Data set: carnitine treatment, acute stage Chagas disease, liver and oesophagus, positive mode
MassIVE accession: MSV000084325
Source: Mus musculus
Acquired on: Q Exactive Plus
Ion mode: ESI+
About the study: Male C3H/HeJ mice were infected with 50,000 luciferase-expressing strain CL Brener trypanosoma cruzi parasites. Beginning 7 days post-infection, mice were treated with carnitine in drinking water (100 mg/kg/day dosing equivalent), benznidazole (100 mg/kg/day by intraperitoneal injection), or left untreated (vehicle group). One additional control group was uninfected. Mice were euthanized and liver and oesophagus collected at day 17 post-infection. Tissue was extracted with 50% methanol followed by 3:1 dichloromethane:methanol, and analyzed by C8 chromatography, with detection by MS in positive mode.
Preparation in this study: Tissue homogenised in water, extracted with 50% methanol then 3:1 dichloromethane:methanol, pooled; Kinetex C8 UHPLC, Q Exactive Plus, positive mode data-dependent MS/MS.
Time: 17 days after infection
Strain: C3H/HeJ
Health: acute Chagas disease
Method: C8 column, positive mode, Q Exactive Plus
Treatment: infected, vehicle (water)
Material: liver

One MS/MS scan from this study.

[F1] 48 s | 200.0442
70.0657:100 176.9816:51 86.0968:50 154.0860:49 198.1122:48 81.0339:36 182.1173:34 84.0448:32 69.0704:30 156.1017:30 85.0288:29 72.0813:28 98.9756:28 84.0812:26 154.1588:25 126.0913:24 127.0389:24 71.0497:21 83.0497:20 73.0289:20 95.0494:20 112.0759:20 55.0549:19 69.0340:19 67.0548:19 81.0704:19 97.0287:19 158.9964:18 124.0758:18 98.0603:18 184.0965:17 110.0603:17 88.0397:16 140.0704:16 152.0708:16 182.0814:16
Fragments with one fitting formula: 97.0287 C5H5O2+, 95.0494 C6H7O+, 88.0397 C3H6NO2+, 84.0448 C4H6NO+, 81.0339 C5H5O+, 69.0340 C4H5O+. Commonly read as 84.0448 (glutamate or glutamine fragment), though other structures fit. No formula scored well. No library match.
